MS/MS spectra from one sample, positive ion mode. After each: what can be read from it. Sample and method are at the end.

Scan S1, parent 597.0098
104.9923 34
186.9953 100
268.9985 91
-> Probably not a sample metabolite as such: salt cluster ion, C14H21O14Na8+. Confidence 0.94. Elutes at 3.3 min.

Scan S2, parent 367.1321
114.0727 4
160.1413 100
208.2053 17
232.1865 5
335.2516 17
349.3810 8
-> The ion is C17H23N2O5S+. A better scan would help confirm this. Some main peaks are unassigned, so the spectrum may be mixed. Elutes at 2.8 min.

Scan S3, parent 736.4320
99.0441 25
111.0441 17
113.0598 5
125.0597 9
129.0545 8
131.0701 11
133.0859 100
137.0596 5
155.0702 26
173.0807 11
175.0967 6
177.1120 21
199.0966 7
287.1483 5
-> Best ion formula, uncertain: C32H66NO17+. Confidence 0.57. Elutes at 3.2 min.
Peak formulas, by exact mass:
- 287.1483 C14H23O6+
- 199.0966 C10H15O4+
- 177.1120 C8H17O4+
- 175.0967 C8H15O4+
- 173.0807 C8H13O4+
- 155.0702 C8H11O3+
- 137.0596 C8H9O2+
- 133.0859 C6H13O3+
- 131.0701 C6H11O3+
- 129.0545 C6H9O3+
- 125.0597 C7H9O2+
- 113.0598 C6H9O2+
- 111.0441 C6H7O2+
- 99.0441 C5H7O2+

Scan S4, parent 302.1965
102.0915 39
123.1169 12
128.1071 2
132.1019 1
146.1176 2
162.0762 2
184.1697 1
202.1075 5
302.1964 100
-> Tentatively CC1(C)CC(OC(=O)CCC(=O)O)CC(C)(C)N1CCO or a related isomer (C15H27NO5, [M+H]+). Confidence 0.50. Elutes at 2.7 min.
Peak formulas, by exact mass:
- 302.1964 C15H28NO5+ (precursor)
- 202.1075 C9H16NO4+ (loss of C6H12O)
- 162.0762 C6H12NO4+ (loss of C9H16O)
- 146.1176 C7H16NO2+ (loss of C8H12O3)
- 128.1071 C7H14NO+ (loss of C8H14O4)
- 123.1169 C9H15+ (loss of C6H13NO5)
- 102.0915 C5H12NO+
Candidates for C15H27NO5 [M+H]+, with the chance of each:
- CC1(C)CC(O)CC(C)(C)N1CCOC(=O)CCC(=O)O 30%
- CC1(C)CC(OC(=O)CCC(=O)O)CC(C)(C)N1CCO 30%
- none of these 40%

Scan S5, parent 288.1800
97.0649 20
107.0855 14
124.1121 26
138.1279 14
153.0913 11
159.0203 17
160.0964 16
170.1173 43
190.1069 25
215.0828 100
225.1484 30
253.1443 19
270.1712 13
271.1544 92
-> The ion is C14H26NO5+. Confidence 0.98. Elutes at 2.9 min.
Peak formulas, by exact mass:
- 271.1544 C14H23O5+ (loss of NH3)
- 270.1712 C14H24NO4+ (loss of H2O)
- 253.1443 C14H21O4+ (loss of H2O + NH3)
- 225.1484 C13H21O3+ (loss of CH5NO2)
- 190.1069 C8H16NO4+ (loss of C6H10O)
- 170.1173 C9H16NO2+ (loss of C5H10O3)
- 160.0964 C7H14NO3+ (loss of C7H12O2)
- 153.0913 C9H13O2+ (loss of C5H13NO3)
- 138.1279 C9H16N+ (loss of C5H10O5)
- 124.1121 C8H14N+ (loss of C6H12O5)
- 107.0855 C8H11+ (loss of C6H15NO5)
- 97.0649 C6H9O+ (loss of C8H17NO4)

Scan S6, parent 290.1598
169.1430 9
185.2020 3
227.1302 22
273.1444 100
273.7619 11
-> The ion is C13H24NO6+. A better scan would help confirm this. Some main peaks are unassigned, so the spectrum may be mixed. Elutes at 3.3 min.

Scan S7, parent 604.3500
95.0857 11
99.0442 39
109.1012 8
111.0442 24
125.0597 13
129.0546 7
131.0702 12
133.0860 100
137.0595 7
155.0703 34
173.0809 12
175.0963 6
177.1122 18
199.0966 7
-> Ion C26H54NO14+, likely [M+NH4]+ of C26H50O14; structure open. Confidence 0.76. Elutes at 3.0 min.
Peak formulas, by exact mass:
- 199.0966 C10H15O4+
- 177.1122 C8H17O4+
- 175.0963 C8H15O4+
- 173.0809 C8H13O4+
- 155.0703 C8H11O3+
- 137.0595 C8H9O2+
- 133.0860 C6H13O3+
- 131.0702 C6H11O3+
- 129.0546 C6H9O3+
- 125.0597 C7H9O2+
- 111.0442 C6H7O2+
- 109.1012 C8H13+
- 99.0442 C5H7O2+
- 95.0857 C7H11+

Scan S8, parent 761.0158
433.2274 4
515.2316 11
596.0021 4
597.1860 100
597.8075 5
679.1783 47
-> Probably not a sample metabolite as such: salt cluster ion, C18H27O18Na10+. A better scan would help confirm this. Confidence 0.84. Elutes at 3.3 min.

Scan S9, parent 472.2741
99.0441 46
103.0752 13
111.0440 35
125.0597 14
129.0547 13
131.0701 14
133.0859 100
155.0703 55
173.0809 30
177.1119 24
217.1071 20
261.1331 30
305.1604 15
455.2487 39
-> Ion C20H42NO11+, likely [M+NH4]+ of C20H38O11; structure open. Confidence 0.80. Elutes at 3.1 min.
Peak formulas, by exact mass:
- 455.2487 C20H39O11+ (loss of NH3)
- 217.1071 C10H17O5+
- 177.1119 C8H17O4+
- 173.0809 C8H13O4+
- 155.0703 C8H11O3+
- 133.0859 C6H13O3+
- 131.0701 C6H11O3+
- 129.0547 C6H9O3+
- 125.0597 C7H9O2+
- 111.0440 C6H7O2+
- 103.0752 C5H11O2+
- 99.0441 C5H7O2+

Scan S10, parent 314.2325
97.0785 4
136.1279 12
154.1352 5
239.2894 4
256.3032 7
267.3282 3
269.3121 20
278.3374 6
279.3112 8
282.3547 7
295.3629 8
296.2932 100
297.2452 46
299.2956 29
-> Best ion formula, uncertain: C17H32NO4+. A better scan would help confirm this. Some main peaks are unassigned, so the spectrum may be mixed. Elutes at 2.7 min.

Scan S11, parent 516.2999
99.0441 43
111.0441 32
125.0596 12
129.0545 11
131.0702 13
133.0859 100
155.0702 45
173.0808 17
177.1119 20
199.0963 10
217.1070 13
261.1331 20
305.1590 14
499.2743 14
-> Ion C22H46NO12+, likely [M+NH4]+ of C22H42O12; structure open. Confidence 0.81. Elutes at 3.2 min.
Peak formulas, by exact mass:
- 499.2743 C22H43O12+ (loss of NH3)
- 261.1331 C12H21O6+
- 217.1070 C10H17O5+
- 199.0963 C10H15O4+
- 177.1119 C8H17O4+
- 173.0808 C8H13O4+
- 155.0702 C8H11O3+
- 133.0859 C6H13O3+
- 131.0702 C6H11O3+
- 129.0545 C6H9O3+
- 125.0596 C7H9O2+
- 111.0441 C6H7O2+
- 99.0441 C5H7O2+
Candidates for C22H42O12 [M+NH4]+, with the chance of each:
- OCCOCCOCCOCCOC1COC2C(OCCOCCOCCOCCO)COC12 11%
- O=C(CCCCC(=O)OCCOCCOCCOCCO)OCCOCCOCCOCCO 5%
- none of these 84%

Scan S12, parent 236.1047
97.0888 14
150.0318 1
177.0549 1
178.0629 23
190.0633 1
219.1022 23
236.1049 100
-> Tentative formulas, best first: C14H15NNaO+ (100% of fragment height). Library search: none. Elutes at 3.1 min.

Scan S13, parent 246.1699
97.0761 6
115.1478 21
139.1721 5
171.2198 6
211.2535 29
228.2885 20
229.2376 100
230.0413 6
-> Best ion formula, uncertain: C12H24NO4+. A better scan would help confirm this. Some main peaks are unassigned, so the spectrum may be mixed. Elutes at 2.8 min.

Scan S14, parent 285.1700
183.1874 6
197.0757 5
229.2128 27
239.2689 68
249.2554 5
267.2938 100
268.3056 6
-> The ion is C15H25O5+. A better scan would help confirm this. Some main peaks are unassigned, so the spectrum may be mixed. Elutes at 2.8 min.

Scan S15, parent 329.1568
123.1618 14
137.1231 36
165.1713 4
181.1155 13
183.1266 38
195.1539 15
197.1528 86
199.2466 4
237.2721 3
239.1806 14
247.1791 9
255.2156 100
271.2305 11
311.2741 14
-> Best ion formula, uncertain: C14H26NaO7+. A better scan would help confirm this. Some main peaks are unassigned, so the spectrum may be mixed. Elutes at 3.4 min.

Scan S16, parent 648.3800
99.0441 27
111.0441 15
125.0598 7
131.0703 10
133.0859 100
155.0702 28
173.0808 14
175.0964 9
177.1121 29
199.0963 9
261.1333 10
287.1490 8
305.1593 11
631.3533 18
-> Ion C28H58NO15+, likely [M+NH4]+ of C28H54O15; structure open. Confidence 0.78. Elutes at 3.0 min.
Peak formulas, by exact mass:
- 631.3533 C28H55O15+ (loss of NH3)
- 305.1593 C14H25O7+
- 287.1490 C14H23O6+
- 261.1333 C12H21O6+
- 199.0963 C10H15O4+
- 177.1121 C8H17O4+
- 175.0964 C8H15O4+
- 173.0808 C8H13O4+
- 155.0702 C8H11O3+
- 133.0859 C6H13O3+
- 131.0703 C6H11O3+
- 125.0598 C7H9O2+
- 111.0441 C6H7O2+
- 99.0441 C5H7O2+

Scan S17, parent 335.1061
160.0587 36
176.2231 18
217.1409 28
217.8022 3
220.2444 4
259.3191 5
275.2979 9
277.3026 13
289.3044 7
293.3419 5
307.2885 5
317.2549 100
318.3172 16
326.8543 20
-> Best ion formula, uncertain: C16H19N2O4S+. A better scan would help confirm this. Some main peaks are unassigned, so the spectrum may be mixed. Elutes at 3.1 min.

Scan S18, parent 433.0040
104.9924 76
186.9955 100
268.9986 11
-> Probably not a sample metabolite as such: salt cluster ion, C10H15O10Na6+. Confidence 0.87. Elutes at 3.3 min.

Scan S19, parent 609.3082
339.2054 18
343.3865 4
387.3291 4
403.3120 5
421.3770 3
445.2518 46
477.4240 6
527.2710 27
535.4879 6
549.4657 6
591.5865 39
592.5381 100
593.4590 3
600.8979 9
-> Best ion formula, uncertain: C26H50NaO14+. Another ion of the same compound would help confirm this. Elutes at 3.3 min.

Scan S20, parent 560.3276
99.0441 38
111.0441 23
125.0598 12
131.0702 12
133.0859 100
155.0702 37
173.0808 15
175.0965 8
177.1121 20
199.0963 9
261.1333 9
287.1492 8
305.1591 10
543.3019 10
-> Ion C24H50NO13+, likely [M+NH4]+ of C24H46O13; structure open. Confidence 0.81. Elutes at 3.1 min.
Peak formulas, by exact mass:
- 543.3019 C24H47O13+ (loss of NH3)
- 305.1591 C14H25O7+
- 287.1492 C14H23O6+
- 261.1333 C12H21O6+
- 199.0963 C10H15O4+
- 177.1121 C8H17O4+
- 175.0965 C8H15O4+
- 173.0808 C8H13O4+
- 155.0702 C8H11O3+
- 133.0859 C6H13O3+
- 131.0702 C6H11O3+
- 125.0598 C7H9O2+
- 111.0441 C6H7O2+
- 99.0441 C5H7O2+

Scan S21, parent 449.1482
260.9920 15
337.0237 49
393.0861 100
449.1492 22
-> Best ion formula, uncertain: C19H31O8P2+. A better scan would help confirm this. Confidence 0.71. Elutes at 2.9 min.
Peak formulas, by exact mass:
- 449.1492 C19H31O8P2+ (precursor)
- 393.0861 C15H23O8P2+ (loss of C4H8)
- 337.0237 C11H15O8P2+ (loss of C8H16)
- 260.9920 C5H11O8P2+ (loss of C14H20)
Candidates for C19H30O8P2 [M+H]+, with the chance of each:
- CC(C)(C)c1ccc(OP2(=O)OCC3(COP(=O)(O)OC3)CO2)c(C(C)(C)C)c1 32%
- none of these 68%

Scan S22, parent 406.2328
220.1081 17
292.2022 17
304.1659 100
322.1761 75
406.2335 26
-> Tentative formulas, best first: C21H32N3O5+ (100% of fragment height). Top candidate: [M+H]+ of C21H31N3O5. Under C21H32N3O5+: fragment formulas: 322.1761 C16H24N3O4+, 304.1659 C16H22N3O3+, 292.2022 C16H26N3O2+, 220.1081 C11H14N3O2+. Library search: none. Elutes at 2.8 min.

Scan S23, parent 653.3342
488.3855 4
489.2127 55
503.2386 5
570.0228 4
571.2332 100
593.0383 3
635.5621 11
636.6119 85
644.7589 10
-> Best ion formula, uncertain: C28H54NaO15+. Another ion of the same compound would help confirm this. Elutes at 3.3 min.

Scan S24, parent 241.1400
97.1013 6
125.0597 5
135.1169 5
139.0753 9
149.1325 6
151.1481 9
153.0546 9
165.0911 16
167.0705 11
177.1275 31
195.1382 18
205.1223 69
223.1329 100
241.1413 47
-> Fragments with one fitting formula: 97.1013 C7H13+. No confident formula. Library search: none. Elutes at 2.8 min.

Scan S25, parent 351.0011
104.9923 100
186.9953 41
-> Probably not a sample metabolite as such: salt cluster ion, C8H12O8Na5+. Confidence 0.76. Elutes at 3.3 min.

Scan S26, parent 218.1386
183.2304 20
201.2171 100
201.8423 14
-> Best ion formula, uncertain: C10H20NO4+. Some main peaks are unassigned, so the spectrum may be mixed. Elutes at 2.8 min.

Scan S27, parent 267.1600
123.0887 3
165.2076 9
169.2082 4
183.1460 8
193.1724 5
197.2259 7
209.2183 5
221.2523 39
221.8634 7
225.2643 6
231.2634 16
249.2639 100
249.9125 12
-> Best ion formula, uncertain: C15H23O4+. A better scan would help confirm this. Some main peaks are unassigned, so the spectrum may be mixed. Elutes at 2.8 min.

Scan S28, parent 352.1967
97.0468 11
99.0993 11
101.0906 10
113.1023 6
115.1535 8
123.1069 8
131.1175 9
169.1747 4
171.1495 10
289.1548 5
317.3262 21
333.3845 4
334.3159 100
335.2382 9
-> Best ion formula, uncertain: C15H30NO8+. A better scan would help confirm this. Some main peaks are unassigned, so the spectrum may be mixed. Elutes at 3.2 min.

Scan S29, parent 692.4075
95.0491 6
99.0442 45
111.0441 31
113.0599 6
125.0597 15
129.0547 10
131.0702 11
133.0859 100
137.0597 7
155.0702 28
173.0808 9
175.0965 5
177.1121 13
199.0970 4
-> Best ion formula, uncertain: C30H62NO16+. Confidence 0.52. Elutes at 3.1 min.
Peak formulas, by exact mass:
- 199.0970 C10H15O4+
- 177.1121 C8H17O4+
- 175.0965 C8H15O4+
- 173.0808 C8H13O4+
- 155.0702 C8H11O3+
- 137.0597 C8H9O2+
- 133.0859 C6H13O3+
- 131.0702 C6H11O3+
- 129.0547 C6H9O3+
- 125.0597 C7H9O2+
- 113.0599 C6H9O2+
- 111.0441 C6H7O2+
- 99.0442 C5H7O2+
- 95.0491 C6H7O+

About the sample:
Organism or sample type: Homo sapiens
MS platform: LTQ Orbitrap Velos
Treatment: icMERS-CoV infection
Time: 12 h
Material: primary human airway epithelial cells
Method: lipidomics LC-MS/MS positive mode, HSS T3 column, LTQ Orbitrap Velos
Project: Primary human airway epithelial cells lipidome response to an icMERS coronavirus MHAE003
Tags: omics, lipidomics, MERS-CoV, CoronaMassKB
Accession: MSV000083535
